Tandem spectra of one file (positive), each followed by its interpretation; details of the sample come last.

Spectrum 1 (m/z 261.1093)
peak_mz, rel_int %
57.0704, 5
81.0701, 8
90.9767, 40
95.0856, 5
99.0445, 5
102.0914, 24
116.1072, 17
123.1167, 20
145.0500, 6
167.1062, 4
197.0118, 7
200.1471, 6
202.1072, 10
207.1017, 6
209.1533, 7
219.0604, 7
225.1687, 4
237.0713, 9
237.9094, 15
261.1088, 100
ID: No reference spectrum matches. No formula scored well. Low-mass fragments fit 123.1167 C9H15+, 99.0445 C5H7O2+, 95.0856 C7H11+, 81.0701 C6H9+, 57.0704 C4H9+. Eluted at 120 s.

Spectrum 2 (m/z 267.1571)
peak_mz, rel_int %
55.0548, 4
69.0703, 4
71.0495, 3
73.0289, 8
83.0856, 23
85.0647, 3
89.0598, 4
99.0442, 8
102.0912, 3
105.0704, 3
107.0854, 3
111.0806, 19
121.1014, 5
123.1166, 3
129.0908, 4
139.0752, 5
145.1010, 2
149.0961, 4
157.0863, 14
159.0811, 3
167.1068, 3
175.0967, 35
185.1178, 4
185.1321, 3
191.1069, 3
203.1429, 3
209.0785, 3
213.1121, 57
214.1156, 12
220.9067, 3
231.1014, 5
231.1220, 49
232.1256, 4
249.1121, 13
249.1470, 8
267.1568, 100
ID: Likely formula C13H24O4 ([M+Na]+, ion C13H24NaO4+). Eluted at 117 s.

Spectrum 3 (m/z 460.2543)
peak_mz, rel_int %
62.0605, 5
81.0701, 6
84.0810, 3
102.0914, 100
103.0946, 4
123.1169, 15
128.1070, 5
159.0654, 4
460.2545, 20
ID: Tentative composition C22H38NO9+. This scan alone may not settle the call. Eluted at 130 s.
Fragment ions: 460.2545 = C22H38NO9+ precursor; 128.1070 = C7H14NO+; 123.1169 = C9H15+; 102.0914 = C5H12NO+; 81.0701 = C6H9+; 62.0605 = C2H8NO+

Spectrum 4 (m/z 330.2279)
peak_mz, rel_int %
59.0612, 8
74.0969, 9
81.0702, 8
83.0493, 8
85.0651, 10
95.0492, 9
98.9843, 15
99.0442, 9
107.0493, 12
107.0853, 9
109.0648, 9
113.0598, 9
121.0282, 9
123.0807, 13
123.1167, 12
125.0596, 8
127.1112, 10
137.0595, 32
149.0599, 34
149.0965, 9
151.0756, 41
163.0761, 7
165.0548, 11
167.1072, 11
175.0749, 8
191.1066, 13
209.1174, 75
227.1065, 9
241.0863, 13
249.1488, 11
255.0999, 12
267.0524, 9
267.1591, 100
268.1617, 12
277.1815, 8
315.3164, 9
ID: Tentative composition C17H32NO5+. Eluted at 138 s.
Fragment ions: 277.1815 = C17H25O3+ (2 H2O + NH3 lost); 267.1591 = C15H23O4+ (C2H9NO lost); 249.1488 = C15H21O3+ (C2H11NO2 lost); 175.0749 = C11H11O2+; 167.1072 = C10H15O2+; 165.0548 = C9H9O3+; 163.0761 = C10H11O2+; 151.0756 = C9H11O2+; 149.0965 = C10H13O+; 149.0599 = C9H9O2+; 137.0595 = C8H9O2+; 127.1112 = C8H15O+; 125.0596 = C7H9O2+; 123.1167 = C9H15+; 123.0807 = C8H11O+; 121.0282 = C7H5O2+; 113.0598 = C6H9O2+; 109.0648 = C7H9O+; 107.0853 = C8H11+; 107.0493 = C7H7O+; 99.0442 = C5H7O2+; 95.0492 = C6H7O+; 85.0651 = C5H9O+; 83.0493 = C5H7O+; 81.0702 = C6H9+
Possible structures for C17H28O5 [M+NH4]+ (probability): Arteether, CCOC1OC2OC3(C)CCC4C(C)CCC(C1C)C24OO3 (27%); 7-O-methylkoninginin D, CCCCCCC(O)C1CC(OC)C2=C(O1)C(O)CCC2=O (4%); something else (69%)

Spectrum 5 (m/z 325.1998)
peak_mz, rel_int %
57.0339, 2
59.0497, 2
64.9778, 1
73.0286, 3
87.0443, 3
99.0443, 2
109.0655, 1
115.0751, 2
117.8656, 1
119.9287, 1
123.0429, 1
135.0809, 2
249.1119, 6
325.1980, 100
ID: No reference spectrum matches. Candidate ion formulas, none certain: C18H29O5+ (61% of fragment height). Low-mass fragments fit 135.0809 C9H11O+, 109.0655 C7H9O+, 87.0443 C4H7O2+, 73.0286 C3H5O2+, 59.0497 C3H7O+, 57.0339 C3H5O+. Eluted at 126 s.

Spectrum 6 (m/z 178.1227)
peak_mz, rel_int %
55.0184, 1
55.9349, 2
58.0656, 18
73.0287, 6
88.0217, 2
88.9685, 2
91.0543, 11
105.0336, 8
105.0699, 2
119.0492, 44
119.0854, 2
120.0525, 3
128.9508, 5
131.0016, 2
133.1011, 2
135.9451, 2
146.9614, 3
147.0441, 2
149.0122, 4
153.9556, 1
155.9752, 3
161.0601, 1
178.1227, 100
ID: Likely formula C11H16NO ([M]+, ion C11H16NO+). Eluted at 120 s.
Fragment ions: 178.1227 = C11H16NO+ precursor; 119.0492 = C8H7O+ (C3H9N lost); 105.0336 = C7H5O+ (C4H11N lost); 91.0543 = C7H7+ (C4H9NO lost); 58.0656 = C3H8N+
Possible structures for C11H16NO [M]+ (probability): trimethyl(phenacyl)azanium, C[N+](C)(C)CC(=O)c1ccccc1 (52%); something else (48%)

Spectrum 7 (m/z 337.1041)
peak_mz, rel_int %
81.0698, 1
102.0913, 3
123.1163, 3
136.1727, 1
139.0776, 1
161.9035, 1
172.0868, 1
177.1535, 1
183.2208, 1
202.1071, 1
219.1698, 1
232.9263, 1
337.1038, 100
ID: Ion formula C18H18NaO5+; adduct and structure open. This ion alone may not settle the call. Eluted at 119 s.

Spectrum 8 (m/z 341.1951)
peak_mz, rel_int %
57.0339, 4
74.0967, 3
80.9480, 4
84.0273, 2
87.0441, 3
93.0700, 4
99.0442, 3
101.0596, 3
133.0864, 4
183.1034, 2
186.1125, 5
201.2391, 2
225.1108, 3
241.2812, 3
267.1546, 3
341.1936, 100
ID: Ion formula C18H29O6+; adduct and structure open. This scan alone may not settle the call. Eluted at 124 s.

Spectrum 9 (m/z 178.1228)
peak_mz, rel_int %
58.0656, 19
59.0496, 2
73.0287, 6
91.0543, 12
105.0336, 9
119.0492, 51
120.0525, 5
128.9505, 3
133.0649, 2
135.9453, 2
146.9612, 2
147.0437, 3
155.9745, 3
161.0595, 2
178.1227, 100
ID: Likely formula C11H16NO ([M]+, ion C11H16NO+). Eluted at 141 s.
Fragment ions: 178.1227 = C11H16NO+ precursor; 133.0649 = C9H9O+ (C2H7N lost); 119.0492 = C8H7O+ (C3H9N lost); 105.0336 = C7H5O+ (C4H11N lost); 91.0543 = C7H7+ (C4H9NO lost); 58.0656 = C3H8N+
Possible structures for C11H16NO [M]+ (probability): trimethyl(phenacyl)azanium, C[N+](C)(C)CC(=O)c1ccccc1 (52%); something else (48%)

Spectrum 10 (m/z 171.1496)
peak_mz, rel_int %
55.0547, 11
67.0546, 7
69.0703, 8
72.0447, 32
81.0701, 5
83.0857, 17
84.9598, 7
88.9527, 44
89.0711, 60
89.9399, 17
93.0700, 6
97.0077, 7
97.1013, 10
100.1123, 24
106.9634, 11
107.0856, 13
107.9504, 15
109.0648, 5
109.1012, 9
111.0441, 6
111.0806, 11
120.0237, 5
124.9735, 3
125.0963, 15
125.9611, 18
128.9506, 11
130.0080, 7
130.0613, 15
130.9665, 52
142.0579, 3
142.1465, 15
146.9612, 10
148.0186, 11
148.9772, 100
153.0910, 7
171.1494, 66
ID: Likely formula C9H18N2O ([M+H]+, ion C9H19N2O+). Much of the strong signal is not assigned to this ion. Eluted at 117 s.

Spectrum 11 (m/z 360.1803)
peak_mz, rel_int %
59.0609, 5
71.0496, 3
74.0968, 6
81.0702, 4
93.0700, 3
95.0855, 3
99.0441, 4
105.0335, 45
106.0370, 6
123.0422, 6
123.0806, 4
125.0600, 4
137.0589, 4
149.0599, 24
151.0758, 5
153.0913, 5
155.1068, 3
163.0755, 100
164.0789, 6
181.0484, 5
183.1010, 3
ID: Likely formula C20H22O5 ([M+NH4]+, ion C20H26NO5+). Likely class: Benzene and substituted derivatives. Eluted at 140 s.
Fragment ions: 163.0755 = C10H11O2+; 153.0913 = C9H13O2+; 151.0758 = C9H11O2+; 149.0599 = C9H9O2+; 125.0600 = C7H9O2+; 105.0335 = C7H5O+; 99.0441 = C5H7O2+; 81.0702 = C6H9+
Possible structures for C20H22O5 [M+NH4]+ (probability): Di(propylene glycol) dibenzoate, CC(COCC(C)OC(=O)c1ccccc1)OC(=O)c1ccccc1 (30%); 2-(2-benzoyloxypropoxy)propyl benzoate, CC(COC(=O)c1ccccc1)OCC(C)OC(=O)c1ccccc1 (14%); 3-(3-benzoyloxypropoxy)propyl benzoate, O=C(OCCCOCCCOC(=O)c1ccccc1)c1ccccc1 (8%); 2-(1-benzoyloxypropan-2-yloxy)propyl benzoate, CC(COC(=O)c1ccccc1)OC(C)COC(=O)c1ccccc1 (7%); something else (41%)

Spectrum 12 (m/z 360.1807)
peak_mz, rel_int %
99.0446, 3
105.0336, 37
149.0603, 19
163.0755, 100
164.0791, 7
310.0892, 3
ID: Tentatively Di(propylene glycol) dibenzoate, CC(COCC(C)OC(=O)c1ccccc1)OC(=O)c1ccccc1 (C20H22O5, [M+NH4]+). Likely class: Benzene and substituted derivatives. Eluted at 118 s.
Fragment ions: 163.0755 = C10H11O2+; 149.0603 = C9H9O2+; 105.0336 = C7H5O+
Possible structures for C20H22O5 [M+NH4]+ (probability): Di(propylene glycol) dibenzoate, CC(COCC(C)OC(=O)c1ccccc1)OC(=O)c1ccccc1 (61%); 2-(2-benzoyloxypropoxy)propyl benzoate, CC(COC(=O)c1ccccc1)OCC(C)OC(=O)c1ccccc1 (14%); 2-(1-benzoyloxypropan-2-yloxy)propyl benzoate, CC(COC(=O)c1ccccc1)OC(C)COC(=O)c1ccccc1 (6%); 3-(3-benzoyloxypropoxy)propyl benzoate, O=C(OCCCOCCCOC(=O)c1ccccc1)c1ccccc1 (4%); something else (15%)

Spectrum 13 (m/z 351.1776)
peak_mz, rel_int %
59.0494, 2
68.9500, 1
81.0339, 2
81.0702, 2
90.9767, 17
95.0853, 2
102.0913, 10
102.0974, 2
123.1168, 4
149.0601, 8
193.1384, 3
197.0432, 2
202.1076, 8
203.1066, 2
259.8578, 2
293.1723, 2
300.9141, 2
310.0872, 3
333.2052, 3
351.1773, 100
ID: Tentative composition C17H28NaO6+. This scan alone may not settle the call. Eluted at 137 s.

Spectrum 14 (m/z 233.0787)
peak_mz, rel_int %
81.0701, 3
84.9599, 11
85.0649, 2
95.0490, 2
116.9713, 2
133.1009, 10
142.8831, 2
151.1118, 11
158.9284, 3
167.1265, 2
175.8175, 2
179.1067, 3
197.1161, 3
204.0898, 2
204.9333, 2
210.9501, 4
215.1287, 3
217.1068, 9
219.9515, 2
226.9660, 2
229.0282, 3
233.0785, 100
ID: Ion formula C11H14NaO4+; adduct and structure open. This ion alone may not settle the call. Eluted at 137 s.

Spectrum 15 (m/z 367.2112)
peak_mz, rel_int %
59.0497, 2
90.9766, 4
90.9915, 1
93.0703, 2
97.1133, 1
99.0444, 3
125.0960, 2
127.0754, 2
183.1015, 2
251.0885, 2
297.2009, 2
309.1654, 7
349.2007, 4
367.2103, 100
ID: Likely formula C18H32O6 ([M+Na]+, ion C18H32NaO6+). This scan alone may not settle the call. Eluted at 141 s.
Fragment ions: 367.2103 = C18H32NaO6+ precursor; 349.2007 = C18H30NaO5+ (H2O lost); 251.0885 = C11H16NaO5+; 183.1015 = C10H15O3+; 127.0754 = C7H11O2+; 125.0960 = C8H13O+; 99.0444 = C5H7O2+; 93.0703 = C7H9+; 59.0497 = C3H7O+
Possible structures for C18H32O6 [M+Na]+ (probability): delta14-9-PhytoF, CCC(O)C=CC(O)C1CC(O)C(CCCCCCCC(=O)O)O1 (7%); delta10-13-PhytoF, CCC1OC(C(O)C=CC(O)CCCCCCCC(=O)O)CC1O (4%); FA 18:2+4O, CCC(O)C1CC(O)C(C=CC(O)CCCCCCCC(=O)O)O1 (3%); delta14-10-PhytoF, CCC(O)C=CC1OC(C(O)CCCCCCCC(=O)O)CC1O (3%); something else (83%)

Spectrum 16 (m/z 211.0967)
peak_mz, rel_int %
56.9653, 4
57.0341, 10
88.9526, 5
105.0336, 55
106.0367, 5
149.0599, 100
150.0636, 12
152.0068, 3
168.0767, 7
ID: Tentatively 2-(2-Hydroxyethoxy)ethyl benzoate, O=C(OCCOCCO)c1ccccc1 or a related isomer (C11H14O4, [M+H]+). Likely class: Benzene and substituted derivatives. Eluted at 134 s.
Fragment ions: 149.0599 = C9H9O2+ (C2H6O2 lost); 105.0336 = C7H5O+; 57.0341 = C3H5O+
Possible structures for C11H14O4 [M+H]+ (probability): 2-(2-Hydroxyethoxy)ethyl benzoate, O=C(OCCOCCO)c1ccccc1 (43%); something else (57%)

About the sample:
Instrument: Q Exactive
Run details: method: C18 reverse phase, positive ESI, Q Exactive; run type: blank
Keywords: SEED, untargeted metabolomics, fecal
Repository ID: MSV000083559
